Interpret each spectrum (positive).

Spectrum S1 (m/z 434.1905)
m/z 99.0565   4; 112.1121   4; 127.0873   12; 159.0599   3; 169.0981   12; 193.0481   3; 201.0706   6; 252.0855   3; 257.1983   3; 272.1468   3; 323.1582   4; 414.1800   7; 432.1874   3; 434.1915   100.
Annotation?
Small ions: 127.0873 C6H11N2O+, 112.1121 C7H14N+, 99.0565 C4H7N2O+. RT 44 s.

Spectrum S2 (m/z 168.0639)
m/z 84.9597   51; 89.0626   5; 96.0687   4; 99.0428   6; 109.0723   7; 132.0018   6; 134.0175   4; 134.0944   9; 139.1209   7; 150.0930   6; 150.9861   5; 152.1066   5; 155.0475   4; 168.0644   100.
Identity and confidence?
Ion formula C6H11NNaO3+; adduct and structure open. This ion alone may not settle the call. RT 45 s.

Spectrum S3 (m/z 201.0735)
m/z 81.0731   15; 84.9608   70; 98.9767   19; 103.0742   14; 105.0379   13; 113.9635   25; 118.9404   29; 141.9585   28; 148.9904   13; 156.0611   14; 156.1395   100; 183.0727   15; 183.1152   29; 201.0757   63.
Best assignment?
No annotation. RT 53 s.

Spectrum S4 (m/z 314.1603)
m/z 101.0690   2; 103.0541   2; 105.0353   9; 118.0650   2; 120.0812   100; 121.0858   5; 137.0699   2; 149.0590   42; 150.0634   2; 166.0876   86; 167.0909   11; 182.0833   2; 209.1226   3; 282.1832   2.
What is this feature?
Small ions: 166.0876 C9H12NO2+, 120.0812 C8H10N+. Possible markers: 120.0812 (phenylalanine immonium). RT 59 s.

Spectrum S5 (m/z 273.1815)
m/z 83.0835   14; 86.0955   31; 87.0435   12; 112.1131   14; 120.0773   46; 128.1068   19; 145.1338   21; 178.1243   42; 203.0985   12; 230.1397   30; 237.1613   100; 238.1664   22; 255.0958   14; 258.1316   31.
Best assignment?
Ion formula probably C13H25N2O4+. RT 68 s.

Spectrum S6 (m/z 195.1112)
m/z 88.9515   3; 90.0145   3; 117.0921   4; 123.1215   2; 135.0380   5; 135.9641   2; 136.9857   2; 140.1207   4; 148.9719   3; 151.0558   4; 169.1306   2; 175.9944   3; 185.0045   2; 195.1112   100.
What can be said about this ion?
Ion formula C8H16N2NaO2+; adduct and structure open. This ion alone may not settle the call. RT 81 s.

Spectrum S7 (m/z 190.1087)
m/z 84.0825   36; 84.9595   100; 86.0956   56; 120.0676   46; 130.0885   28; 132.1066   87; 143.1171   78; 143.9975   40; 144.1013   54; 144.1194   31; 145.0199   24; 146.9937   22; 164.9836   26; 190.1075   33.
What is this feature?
Losses from the precursor: C2H4O2 to 130.0885. RT 81 s.

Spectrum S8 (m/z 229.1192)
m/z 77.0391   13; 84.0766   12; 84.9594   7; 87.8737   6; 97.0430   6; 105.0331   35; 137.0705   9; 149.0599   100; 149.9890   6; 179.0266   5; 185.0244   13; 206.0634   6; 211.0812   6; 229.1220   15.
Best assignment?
Ion formula probably C10H17N2O4+. (p = 0.66). RT 85 s.
Peak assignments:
m/z 77.0391 C6H5+
m/z 105.0331 C7H5O+
m/z 137.0705 C7H9N2O+
m/z 149.0599 C9H9O2+

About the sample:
Organism or sample type: Homo sapiens
Mass spectrometer: maXis
Preparation in this study: Stool extracted with ethanol/methanol, injected in 50% MeOH, C18 reversed-phase UHPLC, Bruker maXis Impact, positive-mode LC-MS/MS.
Recent antibiotic use: <1 month
Material: stool
Extract: ethanol extraction
Clinical group: rotavirus vaccine non-responder
Title: CMI - UVA Fecal Metabolomics 10.11.2018
MassIVE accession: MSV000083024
